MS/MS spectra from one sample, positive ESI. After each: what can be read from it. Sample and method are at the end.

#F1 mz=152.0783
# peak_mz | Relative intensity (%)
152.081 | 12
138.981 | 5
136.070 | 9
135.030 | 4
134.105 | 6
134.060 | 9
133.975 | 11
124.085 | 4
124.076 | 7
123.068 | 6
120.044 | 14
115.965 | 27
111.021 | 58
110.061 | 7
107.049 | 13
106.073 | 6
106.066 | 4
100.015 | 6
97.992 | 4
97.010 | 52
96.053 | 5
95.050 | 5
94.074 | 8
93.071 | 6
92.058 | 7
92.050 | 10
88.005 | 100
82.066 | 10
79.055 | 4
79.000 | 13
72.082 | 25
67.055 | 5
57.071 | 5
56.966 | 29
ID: By mass alone: 82.066 C5H8N+, 72.082 C4H10N+. Formula: undetermined. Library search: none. tR 2.6 min.

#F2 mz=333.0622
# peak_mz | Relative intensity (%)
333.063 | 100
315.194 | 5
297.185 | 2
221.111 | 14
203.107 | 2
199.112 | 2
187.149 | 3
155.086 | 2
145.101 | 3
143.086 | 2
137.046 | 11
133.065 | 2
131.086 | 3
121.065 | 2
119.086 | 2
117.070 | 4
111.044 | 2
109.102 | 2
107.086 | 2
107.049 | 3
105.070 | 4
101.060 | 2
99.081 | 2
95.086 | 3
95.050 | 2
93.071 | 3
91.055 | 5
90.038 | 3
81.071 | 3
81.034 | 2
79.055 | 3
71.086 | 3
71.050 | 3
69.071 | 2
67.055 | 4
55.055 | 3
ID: By mass alone: 155.086 C12H11+, 145.101 C11H13+, 143.086 C11H11+, 131.086 C10H11+, 121.065 C8H9O+, 119.086 C9H11+, 117.070 C9H9+, 111.044 C6H7O2+, 109.102 C8H13+, 107.086 C8H11+, 107.049 C7H7O+, 105.070 C8H9+, 101.060 C5H9O2+, 99.081 C6H11O+, 95.086 C7H11+, 95.050 C6H7O+, 93.071 C7H9+, 91.055 C7H7+, 81.071 C6H9+, 81.034 C5H5O+, 79.055 C6H7+, 71.086 C5H11+, 71.050 C4H7O+, 69.071 C5H9+, 67.055 C5H7+, 55.055 C4H7+. Commonly read as 91.055 (benzyl or tropylium), though other structures fit. Formula: undetermined. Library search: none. tR 2.6 min.

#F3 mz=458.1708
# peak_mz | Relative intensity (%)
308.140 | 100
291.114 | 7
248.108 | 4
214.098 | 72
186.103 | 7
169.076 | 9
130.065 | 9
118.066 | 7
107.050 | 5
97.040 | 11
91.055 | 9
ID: Tentative composition C26H24N3O5+. tR 2.6 min.
Peak formulas, by exact mass: 308.140 C18H18N3O2+; 291.114 C18H15N2O2+; 248.108 C17H14NO+; 214.098 C12H12N3O+; 186.103 C11H12N3+; 169.076 C11H9N2+; 130.065 C9H8N+; 118.066 C8H8N+; 107.050 C7H7O+; 97.040 C4H5N2O+; 91.055 C7H7+

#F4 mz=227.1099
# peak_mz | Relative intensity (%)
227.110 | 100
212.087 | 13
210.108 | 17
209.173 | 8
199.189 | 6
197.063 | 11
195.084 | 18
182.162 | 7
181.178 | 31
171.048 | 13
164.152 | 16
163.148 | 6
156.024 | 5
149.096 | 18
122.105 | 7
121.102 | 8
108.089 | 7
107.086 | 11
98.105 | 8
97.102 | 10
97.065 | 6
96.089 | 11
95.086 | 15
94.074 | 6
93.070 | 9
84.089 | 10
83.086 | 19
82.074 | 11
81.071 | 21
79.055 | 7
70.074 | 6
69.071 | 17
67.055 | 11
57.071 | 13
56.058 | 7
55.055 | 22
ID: Ion C12H19O2S+, likely [M+H]+ of C12H18O2S; structure open. tR 2.6 min.
Peak formulas, by exact mass: 227.110 precursor; 212.087 C11H16O2S+•; 210.108 C12H18OS+•; 197.063 C10H13O2S+ (loss of C2H6); 195.084 C11H15OS+ (loss of CH4O); 171.048 C8H11O2S+ (loss of C4H8); 163.148 C12H19+ (loss of O2S); 156.024 C7H8O2S+•; 149.096 C10H13O+ (loss of C2H6OS); 121.102 C9H13+; 107.086 C8H11+; 97.102 C7H13+; 97.065 C6H9O+; 95.086 C7H11+; 93.070 C7H9+; 83.086 C6H11+; 81.071 C6H9+; 79.055 C6H7+; 69.071 C5H9+; 67.055 C5H7+; 57.071 C4H9+; 55.055 C4H7+

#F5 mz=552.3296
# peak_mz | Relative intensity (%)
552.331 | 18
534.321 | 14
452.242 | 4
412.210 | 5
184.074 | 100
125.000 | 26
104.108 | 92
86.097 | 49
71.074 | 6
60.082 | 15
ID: A weak lead: LPC 18:2;O2, C26H50NO9P, [M+H]+. tR 2.6 min.
Peak formulas, by exact mass: 552.331 precursor; 534.321 C26H49NO8P+ (loss of H2O); 452.242 C20H39NO8P+; 412.210 C17H35NO8P+; 184.074 C5H15NO4P+; 125.000 C2H6O4P+; 104.108 C5H14NO+; 86.097 C5H12N+; 60.082 C3H10N+

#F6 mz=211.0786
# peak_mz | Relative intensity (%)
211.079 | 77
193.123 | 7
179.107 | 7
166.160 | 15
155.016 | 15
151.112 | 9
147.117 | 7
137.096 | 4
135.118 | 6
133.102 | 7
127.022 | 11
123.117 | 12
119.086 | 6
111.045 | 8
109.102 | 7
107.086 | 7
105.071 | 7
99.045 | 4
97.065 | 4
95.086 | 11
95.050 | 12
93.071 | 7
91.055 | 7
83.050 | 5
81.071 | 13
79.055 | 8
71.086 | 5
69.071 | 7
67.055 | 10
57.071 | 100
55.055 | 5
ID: Tentative composition C11H15O2S+. tR 2.6 min.
Peak formulas, by exact mass: 211.079 precursor; 179.107 C11H15O2+ (loss of S); 155.016 C7H7O2S+ (loss of C4H8); 151.112 C10H15O+ (loss of COS); 147.117 C11H15+ (loss of O2S); 137.096 C9H13O+ (loss of C2H2OS); 135.118 C10H15+ (loss of CO2S); 133.102 C10H13+ (loss of CH2O2S); 127.022 C6H7OS+ (loss of C5H8O); 123.117 C9H15+ (loss of C2O2S); 119.086 C9H11+ (loss of C2H4O2S); 111.045 C6H7O2+; 109.102 C8H13+; 107.086 C8H11+; 105.071 C8H9+; 99.045 C5H7O2+; 97.065 C6H9O+; 95.086 C7H11+; 95.050 C6H7O+; 93.071 C7H9+; 91.055 C7H7+; 83.050 C5H7O+; 81.071 C6H9+; 79.055 C6H7+; 71.086 C5H11+; 69.071 C5H9+; 67.055 C5H7+; 57.071 C4H9+; 55.055 C4H7+

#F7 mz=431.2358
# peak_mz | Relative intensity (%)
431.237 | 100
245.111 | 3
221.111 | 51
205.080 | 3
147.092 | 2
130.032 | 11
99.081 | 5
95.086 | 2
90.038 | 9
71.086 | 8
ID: Formula candidates: C24H35N2O3S+ (95% of fragment height). If right, neutral C24H34N2O3S, [M+H]+. If C24H35N2O3S+: peaks explained: 221.111 C12H17N2S+, 205.080 C11H13N2S+, 147.092 C9H11N2+, 130.032 C5H8NOS+, 99.081 C6H11O+, 95.086 C7H11+, 90.038 C3H8NS+, 71.086 C5H11+. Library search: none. tR 2.6 min.

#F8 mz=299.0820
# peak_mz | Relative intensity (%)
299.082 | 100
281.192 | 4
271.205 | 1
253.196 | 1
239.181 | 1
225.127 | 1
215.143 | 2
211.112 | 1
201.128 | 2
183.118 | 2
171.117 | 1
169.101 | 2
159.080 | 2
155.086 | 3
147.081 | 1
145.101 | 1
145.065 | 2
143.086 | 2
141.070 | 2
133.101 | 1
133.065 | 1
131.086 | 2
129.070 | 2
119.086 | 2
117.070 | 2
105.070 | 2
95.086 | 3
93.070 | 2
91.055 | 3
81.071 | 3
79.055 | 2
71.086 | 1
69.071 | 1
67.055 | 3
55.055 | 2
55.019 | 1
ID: By mass alone: 171.117 C13H15+, 169.101 C13H13+, 155.086 C12H11+, 145.101 C11H13+, 143.086 C11H11+, 141.070 C11H9+, 133.101 C10H13+, 131.086 C10H11+, 129.070 C10H9+, 119.086 C9H11+, 117.070 C9H9+, 105.070 C8H9+, 95.086 C7H11+, 93.070 C7H9+, 91.055 C7H7+, 81.071 C6H9+, 79.055 C6H7+, 71.086 C5H11+, 69.071 C5H9+, 67.055 C5H7+, 55.055 C4H7+, 55.019 C3H3O+. Commonly read as 91.055 (benzyl or tropylium), though other structures fit. Formula: undetermined. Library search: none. tR 2.6 min.

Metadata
Sample origin: Mus musculus
Instrument: Q Exactive Plus
Treatment: influenza A virus infection
Extract: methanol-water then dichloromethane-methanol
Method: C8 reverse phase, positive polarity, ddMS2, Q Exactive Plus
Material: lung tissue
Health: influenza
Latitude and longitude as deposited: 35.19 N, 97.44 W
Dataset: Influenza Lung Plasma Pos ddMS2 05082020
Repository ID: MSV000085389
